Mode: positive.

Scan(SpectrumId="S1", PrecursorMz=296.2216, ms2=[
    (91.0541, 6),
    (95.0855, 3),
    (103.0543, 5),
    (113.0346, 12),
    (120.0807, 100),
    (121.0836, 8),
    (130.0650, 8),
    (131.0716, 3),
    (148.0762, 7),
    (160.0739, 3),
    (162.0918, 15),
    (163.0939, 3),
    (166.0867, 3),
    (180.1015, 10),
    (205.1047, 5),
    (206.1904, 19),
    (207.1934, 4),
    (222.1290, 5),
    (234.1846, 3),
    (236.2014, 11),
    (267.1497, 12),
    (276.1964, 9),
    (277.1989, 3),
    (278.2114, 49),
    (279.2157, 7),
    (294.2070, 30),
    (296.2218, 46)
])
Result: Ion C17H30NO3+, likely [M+H]+ of C17H29NO3; structure open. Estimated probability 0.84. Retention 6.6 min.
Fragment ions: 91.0541 = C7H7+ | 103.0543 = C8H7+ | 120.0807 = C8H10N+ | 130.0650 = C9H8N+ | 148.0762 = C9H10NO+ | 162.0918 = C10H12NO+ | 180.1015 = C10H14NO2+ | 206.1904 = C14H24N+ | 236.2014 = C15H26NO+ | 278.2114 = C17H28NO2+ | 296.2218 = C17H30NO3+ (precursor)

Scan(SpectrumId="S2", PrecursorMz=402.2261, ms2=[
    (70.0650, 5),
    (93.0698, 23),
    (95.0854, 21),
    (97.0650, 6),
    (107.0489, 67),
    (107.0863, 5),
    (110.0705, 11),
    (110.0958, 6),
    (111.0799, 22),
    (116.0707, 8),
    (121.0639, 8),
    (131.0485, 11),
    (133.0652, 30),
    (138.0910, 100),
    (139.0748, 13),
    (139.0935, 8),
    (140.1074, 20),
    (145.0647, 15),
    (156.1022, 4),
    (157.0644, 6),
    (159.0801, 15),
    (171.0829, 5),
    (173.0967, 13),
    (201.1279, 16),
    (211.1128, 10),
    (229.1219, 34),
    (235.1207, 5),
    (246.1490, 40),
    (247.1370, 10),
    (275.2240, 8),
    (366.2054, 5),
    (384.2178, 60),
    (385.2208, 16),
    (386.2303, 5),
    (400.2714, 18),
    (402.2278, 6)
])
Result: Ion C23H32NO5+, likely [M+H]+ of C23H31NO5; structure open. Estimated probability 0.83. Retention 6.9 min.
Fragment ions: 70.0650 = C4H8N+ | 93.0698 = C7H9+ | 95.0854 = C7H11+ | 97.0650 = C6H9O+ | 107.0489 = C7H7O+ | 107.0863 = C8H11+ | 110.0958 = C7H12N+ | 111.0799 = C7H11O+ | 116.0707 = C5H10NO2+ | 121.0639 = C8H9O+ | 131.0485 = C9H7O+ | 133.0652 = C9H9O+ | 138.0910 = C8H12NO+ | 139.0748 = C8H11O2+ | 140.1074 = C8H14NO+ | 145.0647 = C10H9O+ | 156.1022 = C8H14NO2+ | 157.0644 = C11H9O+ | 159.0801 = C11H11O+ | 173.0967 = C12H13O+ | 201.1279 = C14H17O+ | 229.1219 = C15H17O2+ | 246.1490 = C15H20NO2+ | 366.2054 = C23H28NO3+ | 384.2178 = C23H30NO4+ | 402.2278 = C23H32NO5+ (precursor)

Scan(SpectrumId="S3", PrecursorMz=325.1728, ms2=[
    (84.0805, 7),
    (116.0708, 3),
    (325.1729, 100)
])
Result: Ion C14H26N2NaO5+, likely [M+Na]+ of C14H26N2O5; structure open. Class: Carboxylic acids and derivatives. Another ion of the same compound would help confirm this. Estimated probability 0.92. Retention 6.7 min.
Fragment ions: 84.0805 = C5H10N+ | 116.0708 = C5H10NO2+ | 325.1729 = C14H26N2NaO5+ (precursor)

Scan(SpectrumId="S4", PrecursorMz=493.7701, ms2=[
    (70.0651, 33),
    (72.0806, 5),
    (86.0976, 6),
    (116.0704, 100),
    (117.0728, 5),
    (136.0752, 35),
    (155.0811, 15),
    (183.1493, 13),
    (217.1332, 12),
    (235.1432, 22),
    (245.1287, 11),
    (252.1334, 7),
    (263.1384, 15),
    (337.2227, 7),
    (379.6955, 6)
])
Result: Fragments with one fitting formula: 155.0811 C7H11N2O2+, 136.0752 C8H10NO+, 116.0704 C5H10NO2+, 72.0806 C4H10N+, 70.0651 C4H8N+. Commonly read as 136.0752 (tyrosine immonium), 70.0651 (proline immonium), though other structures fit. Retention 6.8 min.

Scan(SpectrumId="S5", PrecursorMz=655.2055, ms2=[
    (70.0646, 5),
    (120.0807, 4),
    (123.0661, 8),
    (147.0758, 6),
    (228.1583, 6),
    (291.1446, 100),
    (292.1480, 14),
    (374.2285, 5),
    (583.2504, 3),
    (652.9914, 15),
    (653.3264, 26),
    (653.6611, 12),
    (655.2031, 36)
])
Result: Ranked ion formulas (unconfirmed): C23H31N10O13+, score 0.16. Fragments with one fitting formula: 147.0758 C5H11N2O3+, 123.0661 C5H7N4+, 70.0646 C4H8N+. Retention 6.8 min.

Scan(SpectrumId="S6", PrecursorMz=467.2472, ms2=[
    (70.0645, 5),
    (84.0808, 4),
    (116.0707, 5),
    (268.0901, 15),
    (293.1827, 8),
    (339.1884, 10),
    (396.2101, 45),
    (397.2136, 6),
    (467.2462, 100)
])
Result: Ion C20H36N4NaO7+, likely [M+Na]+ of C20H36N4O7; structure open. Estimated probability 0.79. Retention 6.9 min.
Fragment ions: 70.0645 = C4H8N+ | 84.0808 = C5H10N+ | 116.0707 = C5H10NO2+ | 268.0901 = C9H15N3NaO5+ | 293.1827 = C14H26N2NaO3+ | 339.1884 = C15H28N2NaO5+ | 396.2101 = C17H31N3NaO6+ | 467.2462 = C20H36N4NaO7+ (precursor)

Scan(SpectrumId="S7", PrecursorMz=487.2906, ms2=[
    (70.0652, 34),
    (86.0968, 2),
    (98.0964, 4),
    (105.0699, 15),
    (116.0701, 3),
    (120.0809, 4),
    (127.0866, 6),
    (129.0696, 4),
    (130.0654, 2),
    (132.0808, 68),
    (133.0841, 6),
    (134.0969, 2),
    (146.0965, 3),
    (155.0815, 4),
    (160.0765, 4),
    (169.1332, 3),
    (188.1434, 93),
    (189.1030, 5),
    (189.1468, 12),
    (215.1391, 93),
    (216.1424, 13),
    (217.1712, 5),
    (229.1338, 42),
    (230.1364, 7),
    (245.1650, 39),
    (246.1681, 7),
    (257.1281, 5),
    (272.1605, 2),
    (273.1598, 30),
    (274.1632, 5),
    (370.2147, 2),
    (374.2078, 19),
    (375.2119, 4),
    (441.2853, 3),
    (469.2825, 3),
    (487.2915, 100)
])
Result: Ion C26H39N4O5+, likely [M+H]+ of C26H38N4O5; structure open. Estimated probability 0.76. Retention 6.6 min.
Fragment ions: 70.0652 = C4H8N+ | 98.0964 = C6H12N+ | 105.0699 = C8H9+ | 127.0866 = C6H11N2O+ | 129.0696 = C10H9+ | 132.0808 = C9H10N+ | 155.0815 = C7H11N2O2+ | 160.0765 = C10H10NO+ | 188.1434 = C13H18N+ | 189.1030 = C11H13N2O+ | 215.1391 = C10H19N2O3+ | 229.1338 = C14H17N2O+ | 245.1650 = C15H21N2O+ | 257.1281 = C15H17N2O2+ | 273.1598 = C16H21N2O2+ | 374.2078 = C20H28N3O4+ | 487.2915 = C26H39N4O5+ (precursor)

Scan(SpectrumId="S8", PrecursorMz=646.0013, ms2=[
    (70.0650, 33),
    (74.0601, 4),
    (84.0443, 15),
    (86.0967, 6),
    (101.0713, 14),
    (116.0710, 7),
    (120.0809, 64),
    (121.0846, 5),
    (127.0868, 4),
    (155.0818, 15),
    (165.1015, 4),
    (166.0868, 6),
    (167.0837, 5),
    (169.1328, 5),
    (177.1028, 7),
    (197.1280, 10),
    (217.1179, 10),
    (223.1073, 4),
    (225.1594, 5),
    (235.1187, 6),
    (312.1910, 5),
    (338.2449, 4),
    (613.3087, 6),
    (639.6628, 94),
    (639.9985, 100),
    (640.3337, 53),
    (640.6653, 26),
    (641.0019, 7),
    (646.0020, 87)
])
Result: Fragments with one fitting formula: 155.0818 C7H11N2O2+, 120.0809 C8H10N+, 116.0710 C5H10NO2+, 101.0713 C4H9N2O+, 86.0967 C5H12N+, 84.0443 C4H6NO+, 70.0650 C4H8N+. Commonly read as 120.0809 (phenylalanine immonium), 84.0443 (glutamate or glutamine fragment), 70.0650 (proline immonium), though other structures fit. Retention 6.6 min.

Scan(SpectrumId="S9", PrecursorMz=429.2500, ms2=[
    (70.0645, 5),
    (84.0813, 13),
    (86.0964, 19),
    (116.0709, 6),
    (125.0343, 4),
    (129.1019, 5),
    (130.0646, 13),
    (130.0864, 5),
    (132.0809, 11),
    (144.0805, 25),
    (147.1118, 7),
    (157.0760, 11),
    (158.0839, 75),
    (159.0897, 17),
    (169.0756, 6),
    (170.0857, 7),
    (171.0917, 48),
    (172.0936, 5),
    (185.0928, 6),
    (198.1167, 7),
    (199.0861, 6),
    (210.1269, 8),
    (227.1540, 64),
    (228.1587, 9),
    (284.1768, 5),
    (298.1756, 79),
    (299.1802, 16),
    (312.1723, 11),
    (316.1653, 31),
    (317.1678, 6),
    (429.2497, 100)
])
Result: Ion C23H33N4O4+, likely [M+H]+ of C23H32N4O4; structure open. Estimated probability 0.85. Retention 6.9 min.
Fragment ions: 70.0645 = C4H8N+ | 84.0813 = C5H10N+ | 86.0964 = C5H12N+ | 116.0709 = C5H10NO2+ | 125.0343 = C5H5N2O2+ | 129.1019 = C6H13N2O+ | 130.0646 = C9H8N+ | 130.0864 = C6H12NO2+ | 132.0809 = C9H10N+ | 144.0805 = C10H10N+ | 147.1118 = C6H15N2O2+ | 157.0760 = C10H9N2+ | 158.0839 = C10H10N2+• | 169.0756 = C11H9N2+ | 171.0917 = C11H11N2+ | 185.0928 = C8H13N2O3+ | 199.0861 = C12H11N2O+ | 210.1269 = C15H16N+ | 227.1540 = C15H19N2+ | 298.1756 = C14H24N3O4+ | 312.1723 = C20H24O3+• | 316.1653 = C17H22N3O3+ | 429.2497 = C23H33N4O4+ (precursor)

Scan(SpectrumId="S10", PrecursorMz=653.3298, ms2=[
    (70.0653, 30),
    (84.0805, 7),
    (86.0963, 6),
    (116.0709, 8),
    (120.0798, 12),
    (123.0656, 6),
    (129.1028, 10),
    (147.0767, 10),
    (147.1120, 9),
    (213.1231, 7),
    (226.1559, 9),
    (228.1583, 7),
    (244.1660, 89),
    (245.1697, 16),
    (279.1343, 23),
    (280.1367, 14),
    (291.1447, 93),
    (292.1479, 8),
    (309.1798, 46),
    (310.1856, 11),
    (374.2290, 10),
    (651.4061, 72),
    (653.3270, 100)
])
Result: Fragments with one fitting formula: 147.0767 C5H11N2O3+, 123.0656 C4H11O4+, 116.0709 C5H10NO2+, 86.0963 C5H12N+, 84.0805 C5H10N+, 70.0653 C4H8N+. Commonly read as 70.0653 (proline immonium), though other structures fit. Retention 6.8 min.

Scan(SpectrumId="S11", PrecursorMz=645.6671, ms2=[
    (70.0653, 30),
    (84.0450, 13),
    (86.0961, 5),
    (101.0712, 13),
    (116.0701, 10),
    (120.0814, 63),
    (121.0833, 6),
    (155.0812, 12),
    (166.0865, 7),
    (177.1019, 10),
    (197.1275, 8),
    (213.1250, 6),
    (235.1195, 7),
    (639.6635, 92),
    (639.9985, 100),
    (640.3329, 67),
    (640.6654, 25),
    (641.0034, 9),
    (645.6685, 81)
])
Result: Fragments with one fitting formula: 166.0865 C9H12NO2+, 155.0812 C7H11N2O2+, 116.0701 C5H10NO2+, 101.0712 C4H9N2O+, 86.0961 C5H12N+, 70.0653 C4H8N+. Commonly read as 70.0653 (proline immonium), though other structures fit. Retention 6.6 min.

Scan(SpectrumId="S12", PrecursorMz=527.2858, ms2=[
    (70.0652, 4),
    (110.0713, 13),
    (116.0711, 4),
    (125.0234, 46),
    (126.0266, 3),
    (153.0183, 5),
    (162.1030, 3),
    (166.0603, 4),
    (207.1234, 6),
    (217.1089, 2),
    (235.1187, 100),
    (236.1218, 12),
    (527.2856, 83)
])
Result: Fragments with one fitting formula: 125.0234 C6H5O3+, 110.0713 C5H8N3+. Retention 6.7 min.

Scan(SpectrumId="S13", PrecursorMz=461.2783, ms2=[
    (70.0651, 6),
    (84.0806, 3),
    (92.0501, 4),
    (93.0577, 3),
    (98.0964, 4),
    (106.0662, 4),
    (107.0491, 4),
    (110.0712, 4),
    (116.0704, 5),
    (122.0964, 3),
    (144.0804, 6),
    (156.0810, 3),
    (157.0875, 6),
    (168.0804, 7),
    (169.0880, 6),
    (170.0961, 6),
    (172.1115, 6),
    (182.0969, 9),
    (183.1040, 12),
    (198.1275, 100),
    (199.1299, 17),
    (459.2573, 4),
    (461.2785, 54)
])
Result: Fragments with one fitting formula: 172.1115 C12H14N+, 170.0961 C12H12N+, 144.0804 C10H10N+, 70.0651 C4H8N+. Retention 6.6 min.

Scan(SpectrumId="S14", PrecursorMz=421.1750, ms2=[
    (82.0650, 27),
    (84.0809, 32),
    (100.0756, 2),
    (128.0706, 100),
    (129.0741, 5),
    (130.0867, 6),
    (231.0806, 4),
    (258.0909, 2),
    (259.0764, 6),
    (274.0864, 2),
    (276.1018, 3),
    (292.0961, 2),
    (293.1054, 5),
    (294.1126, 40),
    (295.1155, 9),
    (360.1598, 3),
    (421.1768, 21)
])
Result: Fragments with one fitting formula: 128.0706 C6H10NO2+, 84.0809 C5H10N+, 82.0650 C5H8N+. Commonly read as 84.0809 (lysine or pipecolate immonium), though other structures fit. Retention 6.9 min.

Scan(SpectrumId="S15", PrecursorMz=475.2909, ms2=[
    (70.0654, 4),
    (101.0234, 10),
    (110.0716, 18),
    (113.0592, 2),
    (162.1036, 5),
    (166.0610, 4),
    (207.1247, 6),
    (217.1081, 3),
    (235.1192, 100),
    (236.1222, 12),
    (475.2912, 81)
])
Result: Ranked ion formulas (unconfirmed): C25H39N4O5+, score 0.09. Fragments with one fitting formula: 110.0716 C5H8N3+, 101.0234 C4H5O3+. Commonly read as 110.0716 (histidine immonium), though other structures fit. Retention 6.6 min.

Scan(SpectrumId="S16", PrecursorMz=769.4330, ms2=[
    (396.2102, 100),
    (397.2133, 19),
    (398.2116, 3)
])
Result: Ion formula probably C34H62N6NaO12+. Another ion of the same compound would help confirm this. Estimated probability 0.70. Retention 6.8 min.
Fragment ions: 396.2102 = C17H31N3NaO6+

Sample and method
Source: Burkholderia
MS platform: impact
Extract: solid-phase extraction
Strain: Burkholderia multivorans CF-1
Medium: LB
Time: 48 h
Data set: Burkholderia trimethoprim LB
Keywords: Burkholderia, Trimethoprim
